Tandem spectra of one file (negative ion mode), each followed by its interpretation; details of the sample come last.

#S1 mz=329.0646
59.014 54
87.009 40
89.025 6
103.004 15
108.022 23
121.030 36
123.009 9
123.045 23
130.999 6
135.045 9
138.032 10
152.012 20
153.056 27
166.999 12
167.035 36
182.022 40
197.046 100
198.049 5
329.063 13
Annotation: Formula candidates: C10H18O10P- (95% of fragment height). If C10H18O10P-: fragment formulas: 197.046 C9H9O5-, 167.035 C8H7O4-, 153.056 C8H9O3-, 135.045 C8H7O2-, 130.999 C4H3O5-, 123.045 C7H7O2-, 121.030 C7H5O2-, 103.004 C3H3O4-, 89.025 C3H5O3-, 87.009 C3H3O3-, 59.014 C2H3O2-. Collision energy 27.5.

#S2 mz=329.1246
59.014 50 C2H3O2-
71.050 39 C4H7O-
72.993 7 C2HO3-
87.009 39 C3H3O3-
103.004 23 C3H3O4-
112.988 46 C4HO4-
130.999 5 C4H3O5-
149.009 37 C4H5O6-
149.024 9 C8H5O3-
153.129 21 C10H17O-
197.118 100 C11H17O3-
198.121 6
329.120 7
Annotation: Best ion formula, uncertain: C15H21O8-. Collision energy 27.5.

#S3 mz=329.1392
121.030 16 C7H5O2-
122.038 5
147.045 10 C9H7O2-
149.025 4 C8H5O3-
150.033 8
158.037 11 C10H6O2-•
159.045 35 C10H7O2-
160.053 84 C10H8O2-•
161.061 33 C10H9O2-
163.040 8 C9H7O3-
164.048 8
173.061 10 C11H9O2-
174.069 4
175.077 63 C11H11O2-
176.080 3
177.056 12 C10H9O3-
178.064 33 C10H10O3-•
192.079 12 C11H12O3-•
193.087 8 C11H13O3-
269.082 12 C16H13O4- loss of C3H8O
285.077 5 C16H13O5- loss of C3H8
299.093 10 C17H15O5- loss of C2H6
314.116 14 C18H18O5-•
329.139 100 C19H21O5- (precursor)
Annotation: [M-H]- of C19H22O5; a weak lead is Imperanene, COc1cc(C=CC(CO)Cc2ccc(O)c(OC)c2)ccc1O or something close to it. Collision energy 27.5.
Candidates for C19H22O5 [M-H]-, with the chance of each: Imperanene, COc1cc(C=CC(CO)Cc2ccc(O)c(OC)c2)ccc1O 0.35 | other 0.65

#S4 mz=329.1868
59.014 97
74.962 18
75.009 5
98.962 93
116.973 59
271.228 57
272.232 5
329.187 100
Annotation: Fragments with one fitting formula: 75.009 C2H3O3-, 59.014 C2H3O2-. Collision energy 27.5.

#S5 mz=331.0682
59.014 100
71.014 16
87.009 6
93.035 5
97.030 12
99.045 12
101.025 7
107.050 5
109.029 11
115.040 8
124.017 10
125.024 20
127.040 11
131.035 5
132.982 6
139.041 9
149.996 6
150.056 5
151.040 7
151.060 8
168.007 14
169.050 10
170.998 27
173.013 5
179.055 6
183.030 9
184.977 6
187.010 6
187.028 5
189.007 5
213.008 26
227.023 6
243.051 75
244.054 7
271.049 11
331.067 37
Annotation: Fragments with one fitting formula: 139.041 C7H7O3-, 127.040 C6H7O3-, 125.024 C6H5O3-, 115.040 C5H7O3-, 109.029 C6H5O2-, 101.025 C4H5O3-, 99.045 C5H7O2-, 97.030 C5H5O2-, 93.035 C6H5O-, 87.009 C3H3O3-, 71.014 C3H3O2-, 59.014 C2H3O2-. Collision energy 27.5.

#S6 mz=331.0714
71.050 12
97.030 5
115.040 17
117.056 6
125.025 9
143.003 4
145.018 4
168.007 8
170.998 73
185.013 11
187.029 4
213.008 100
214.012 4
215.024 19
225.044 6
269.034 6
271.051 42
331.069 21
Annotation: Mass differences fit C2H4O2 to 271.051, C6H10O4 to 185.013. Fragments with one fitting formula: 125.025 C6H5O3-, 117.056 C5H9O3-, 115.040 C5H7O3-, 71.050 C4H7O-. Collision energy 27.5.

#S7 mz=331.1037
110.001 8
124.017 5
125.025 27 C6H5O3-
137.996 8
149.996 9
153.019 100 C7H5O4-
154.027 5
167.035 8 C8H7O4-
168.007 18 C7H4O5-•
168.043 49 C8H8O4-•
169.014 6 C7H5O5-
169.051 9 C8H9O4-
Annotation: [M-H]- of C14H20O9; a weak lead is Koaburaside, COc1cc(OC2OC(CO)C(O)C(O)C2O)cc(OC)c1O or something close to it. Class: Organooxygen compounds. Collision energy 27.5.
Candidates for C14H20O9 [M-H]-, with the chance of each: Koaburaside, COc1cc(OC2OC(CO)C(O)C(O)C2O)cc(OC)c1O 0.41 | Leonuriside A, COc1cc(O)cc(OC)c1OC1OC(CO)C(O)C(O)C1O 0.07 | other 0.52

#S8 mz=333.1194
59.014 74 C2H3O2-
87.009 5 C3H3O3-
123.082 5 C8H11O-
201.113 100 C10H17O4-
202.117 5
Annotation: Best ion formula, uncertain: C14H21O9-. Collision energy 27.5.

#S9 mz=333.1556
59.014 51 C2H3O2-
71.014 25 C3H3O2-
85.030 5 C4H5O2-
89.025 23 C3H5O3-
101.025 15 C4H5O3-
108.022 92 C6H4O2-•
113.024 9 C5H5O3-
119.035 11 C4H7O4-
136.017 100 C7H4O3-•
139.113 5 C9H15O-
150.032 5
152.011 5
153.092 11 C9H13O2-
175.040 7 C10H7O3-
180.006 17
190.064 11
201.114 10 C10H17O4-
289.145 50
Annotation: Likely formula C15H26O8 ([M-H]-, ion C15H25O8-). Collision energy 27.5.

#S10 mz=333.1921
59.014 4 C2H3O2-
71.014 1 C3H3O2-
73.030 2 C3H5O2-
83.050 2 C5H7O-
85.066 2 C5H9O-
95.050 2 C6H7O-
97.066 3 C6H9O-
107.050 2 C7H7O-
108.022 2 C6H4O2-•
109.066 3 C7H9O-
111.082 2 C7H11O-
113.061 1 C6H9O2-
113.098 2 C7H13O-
115.077 3 C6H11O2-
123.082 4 C8H11O-
125.061 6 C7H9O2-
125.097 1 C8H13O-
127.077 1 C7H11O2-
136.017 2 C7H4O3-•
139.077 1 C8H11O2-
141.092 5 C8H13O2-
145.087 4 C7H13O3-
153.092 3 C9H13O2-
155.108 2 C9H15O2-
171.102 1 C9H15O3-
174.090 2
212.048 1
221.154 1 C14H21O2-
233.156 1 C15H21O2-
249.150 1 C15H21O3- loss of CH8O4
251.165 1 C15H23O3- loss of CH6O4
269.176 1 C15H25O4- loss of CH2O2 + H2O
289.118 1
289.145 1
331.177 1
333.192 100 C16H29O7- (precursor)
Annotation: Likely formula C16H30O7 ([M-H]-, ion C16H29O7-). Collision energy 27.5.
Candidates for C16H30O7 [M-H]-, with the chance of each: CCCCC(OC(CCCC)C(=O)C(O)CO)C(=O)C(O)CO 0.10 | CC(C)CC(OC(CC(C)C)C(=O)C(O)CO)C(=O)C(O)CO 0.04 | other 0.86

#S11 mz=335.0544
59.014 100 C2H3O2-
71.014 33 C3H3O2-
73.029 5 C3H5O2-
83.014 4 C4H3O2-
83.051 4 C5H7O-
85.030 7 C4H5O2-
87.009 5 C3H3O3-
89.025 36 C3H5O3-
93.035 51 C6H5O-
101.025 16 C4H5O3-
111.046 4 C6H7O2-
113.025 18 C5H5O3-
119.035 13 C4H7O4-
131.035 5 C5H7O4-
137.025 96 C7H5O3-
174.991 7
179.057 4 C6H11O6-
217.002 6
275.044 4
299.078 6 C13H15O8- loss of HCl
Annotation: Best ion formula, uncertain: C13H16ClO8-. Collision energy 27.5.

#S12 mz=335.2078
57.034 1 C3H5O-
58.006 1
59.014 3 C2H3O2-
71.014 1 C3H3O2-
71.050 1 C4H7O-
73.030 7 C3H5O2-
81.034 1 C5H5O-
83.050 2 C5H7O-
85.029 1 C4H5O2-
85.066 1 C5H9O-
89.025 1 C3H5O3-
95.050 1 C6H7O-
97.066 1 C6H9O-
99.045 1 C5H7O2-
101.061 2 C5H9O2-
113.061 1 C6H9O2-
123.045 1 C7H7O2-
123.081 1 C8H11O-
125.061 1 C7H9O2-
125.097 1 C8H13O-
127.113 2 C8H15O-
131.072 3 C6H11O3-
139.113 1 C9H15O-
155.108 7 C9H15O2-
157.124 1 C9H17O2-
167.108 2 C10H15O2-
185.118 4 C10H17O3-
199.134 2 C11H19O3-
209.155 2 C13H21O2-
269.175 1
287.187 4 C15H27O5- loss of CH4O2
288.188 1
289.203 1 C15H29O5- loss of CH2O2
317.198 1 C16H29O6- loss of H2O
333.192 1
335.208 100 C16H31O7- (precursor)
Annotation: Best ion formula, uncertain: C16H31O7-. Collision energy 27.5.

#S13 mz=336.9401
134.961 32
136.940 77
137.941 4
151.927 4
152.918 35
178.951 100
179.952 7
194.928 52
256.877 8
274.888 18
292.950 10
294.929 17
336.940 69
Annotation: Likely inorganic or metal-containing ion. Collision energy 27.5.

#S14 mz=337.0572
59.014 12 C2H3O2-
67.019 4 C4H3O-
71.014 8 C3H3O2-
83.014 5 C4H3O2-
85.030 7 C4H5O2-
87.009 12 C3H3O3-
93.035 22 C6H5O-
99.009 8 C4H3O3-
109.030 13 C6H5O2-
111.046 4 C6H7O2-
115.004 14 C4H3O4-
119.050 9 C8H7O-
133.030 7 C8H5O2-
135.046 6 C8H7O2-
145.030 4 C9H5O2-
147.045 7 C9H7O2-
148.053 4
149.061 83 C9H9O2-
161.025 22 C9H5O3-
163.040 12 C9H7O3-
165.056 5 C9H9O3-
173.046 13 C7H9O5-
175.025 7 C6H7O6-
175.040 12 C10H7O3-
177.020 12 C9H5O4-
189.056 5 C11H9O3-
191.056 100
193.051 12 C10H9O4-
219.030 22 C11H7O5-
233.046 11 C12H9O5-
237.041 42 C11H9O6-
277.036 4 C13H9O7- loss of C2H4O2
293.067 4 C14H13O7- loss of CO2
337.056 7 C15H13O9- (precursor)
Annotation: Likely formula C15H14O9 ([M-H]-, ion C15H13O9-). Collision energy 27.5.

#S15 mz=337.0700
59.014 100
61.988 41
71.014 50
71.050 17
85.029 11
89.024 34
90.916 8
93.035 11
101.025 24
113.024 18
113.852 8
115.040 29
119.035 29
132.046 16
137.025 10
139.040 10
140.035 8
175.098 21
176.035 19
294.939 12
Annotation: Fragments with one fitting formula: 140.035 C6H6NO3-, 115.040 C5H7O3-, 113.024 C5H5O3-, 101.025 C4H5O3-, 93.035 C6H5O-, 89.024 C3H5O3-, 85.029 C4H5O2-, 71.050 C4H7O-, 71.014 C3H3O2-, 59.014 C2H3O2-. Commonly read as 113.024 (hexuronic acid or hexose fragment), 89.024 (lactate), though other structures fit. Formula candidates: C11H17N2O8S- (90% of fragment height). Collision energy 27.5.

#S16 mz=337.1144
59.014 15 C2H3O2-
71.014 7 C3H3O2-
85.066 100 C5H9O-
89.025 6 C3H5O3-
101.025 4 C4H5O3-
113.061 22 C6H9O2-
115.040 15 C5H7O3-
129.056 6 C6H9O3-
149.061 18 C9H9O2-
157.051 5 C7H9O4-
161.025 5 C9H5O3-
189.077 15 C8H13O5-
219.030 5 C11H7O5-
237.041 9 C11H9O6-
Annotation: Likely formula C13H22O10 ([M-H]-, ion C13H21O10-). Collision energy 27.5.

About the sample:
Study organism: Clematis chinensis
Mass spectrometer: Q Exactive
Study: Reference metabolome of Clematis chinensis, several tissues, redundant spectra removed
